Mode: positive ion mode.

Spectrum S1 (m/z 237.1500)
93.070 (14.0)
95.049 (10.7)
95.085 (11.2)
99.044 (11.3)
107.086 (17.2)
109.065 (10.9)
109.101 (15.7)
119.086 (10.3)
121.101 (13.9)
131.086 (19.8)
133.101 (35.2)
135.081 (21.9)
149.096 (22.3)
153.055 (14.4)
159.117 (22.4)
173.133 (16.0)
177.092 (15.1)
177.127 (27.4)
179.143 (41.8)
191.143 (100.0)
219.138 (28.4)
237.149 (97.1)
Ion C14H21O3+, likely [M+H]+ of C14H20O3; structure open. Elutes at 6.7 min.
Peak assignments: m/z 237.149 C14H21O3+ precursor | m/z 219.138 C14H19O2+ (loss of H2O) | m/z 191.143 C13H19O+ (loss of CH2O2) | m/z 179.143 C12H19O+ (loss of C2H2O2) | m/z 177.127 C12H17O+ (loss of C2H4O2) | m/z 177.092 C11H13O2+ (loss of C3H8O) | m/z 173.133 C13H17+ (loss of CH2O2 + H2O) | m/z 159.117 C12H15+ (loss of C2H6O3) | m/z 153.055 C8H9O3+ (loss of C6H12) | m/z 149.096 C10H13O+ (loss of C4H8O2) | m/z 135.081 C9H11O+ | m/z 133.101 C10H13+ | m/z 131.086 C10H11+ | m/z 121.101 C9H13+ | m/z 119.086 C9H11+ | m/z 109.101 C8H13+ | m/z 109.065 C7H9O+ | m/z 107.086 C8H11+ | m/z 99.044 C5H7O2+ | m/z 95.085 C7H11+ | m/z 95.049 C6H7O+ | m/z 93.070 C7H9+
Candidates for C14H20O3 [M+H]+, with the chance of each: 9% CC(=O)C=C(C)C12OOC(C=C1C)CC2(C)C | 4% foedanolide, CCCCC1C(=O)C(C)=C(C)C12CCC(=O)O2 | 87% none of these

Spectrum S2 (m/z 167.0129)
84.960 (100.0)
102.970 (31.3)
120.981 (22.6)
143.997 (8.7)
Reads as inorganic or metal-containing ion. Elutes at 6.8 min.

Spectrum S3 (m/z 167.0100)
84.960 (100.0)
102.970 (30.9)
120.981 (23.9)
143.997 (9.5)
Reads as calcium adduct ion (CaC3H8N2O2Na+). Elutes at 6.9 min.

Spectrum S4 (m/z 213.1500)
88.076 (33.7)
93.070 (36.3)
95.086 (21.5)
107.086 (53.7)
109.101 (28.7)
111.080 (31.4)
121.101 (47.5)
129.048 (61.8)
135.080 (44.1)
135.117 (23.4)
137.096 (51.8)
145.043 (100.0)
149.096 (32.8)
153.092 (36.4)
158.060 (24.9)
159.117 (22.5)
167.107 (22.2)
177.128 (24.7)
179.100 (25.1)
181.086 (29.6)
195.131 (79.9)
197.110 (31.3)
Low-mass fragments fit 159.117 C12H15+, 153.092 C9H13O2+, 137.096 C9H13O+, 135.117 C10H15+, 121.101 C9H13+, 111.080 C7H11O+, 109.101 C8H13+, 107.086 C8H11+, 95.086 C7H11+, 93.070 C7H9+. Elutes at 6.9 min.

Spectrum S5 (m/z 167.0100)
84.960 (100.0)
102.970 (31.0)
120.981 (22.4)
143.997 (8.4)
Reads as calcium adduct ion (CaC3H8N2O2Na+). Elutes at 7.0 min.

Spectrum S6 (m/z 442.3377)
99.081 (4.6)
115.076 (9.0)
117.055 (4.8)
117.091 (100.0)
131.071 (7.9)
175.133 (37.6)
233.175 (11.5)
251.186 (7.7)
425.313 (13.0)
[M+NH4]+ of C21H44O8, probably PPG (7), CC(O)COC(C)COC(C)COC(C)COC(C)COC(C)COC(C)CO. Class: Organooxygen compounds. Elutes at 7.1 min.
Peak assignments: m/z 425.313 C21H45O8+ (loss of NH3) | m/z 251.186 C12H27O5+ | m/z 233.175 C12H25O4+ | m/z 175.133 C9H19O3+ | m/z 131.071 C6H11O3+ | m/z 117.091 C6H13O2+ | m/z 117.055 C5H9O3+ | m/z 115.076 C6H11O2+ | m/z 99.081 C6H11O+
Candidates for C21H44O8 [M+NH4]+, with the chance of each: 76% PPG (7), CC(O)COC(C)COC(C)COC(C)COC(C)COC(C)COC(C)CO | 4% CC(O)COCC(C)OCC(C)OCC(C)OCC(C)OCC(C)OCC(C)O | 20% none of these

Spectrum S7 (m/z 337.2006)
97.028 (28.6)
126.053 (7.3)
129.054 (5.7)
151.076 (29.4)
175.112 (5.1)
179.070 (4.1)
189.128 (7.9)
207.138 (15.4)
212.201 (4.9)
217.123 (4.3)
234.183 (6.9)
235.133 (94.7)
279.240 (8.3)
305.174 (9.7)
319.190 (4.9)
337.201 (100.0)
Ion C19H29O5+, likely [M+H]+ of C19H28O5; structure open. Elutes at 7.1 min.
Peak assignments: m/z 337.201 C19H29O5+ precursor | m/z 319.190 C19H27O4+ (loss of H2O) | m/z 235.133 C14H19O3+ | m/z 217.123 C14H17O2+ | m/z 207.138 C13H19O2+ | m/z 189.128 C13H17O+ | m/z 179.070 C10H11O3+ | m/z 175.112 C12H15O+ | m/z 151.076 C9H11O2+ | m/z 129.054 C6H9O3+ | m/z 97.028 C5H5O2+

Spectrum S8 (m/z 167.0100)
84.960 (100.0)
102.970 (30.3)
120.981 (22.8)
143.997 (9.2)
Reads as calcium adduct ion (CaC3H8N2O2Na+). Elutes at 7.2 min.

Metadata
Sample origin: Pseudo-nitzschia delicatissima
Instrument: Q-Exactive
Material: culture dissolved organic matter
Extract: filtered (DOM)
Study: Pseudonitzschia Metabolomes
MassIVE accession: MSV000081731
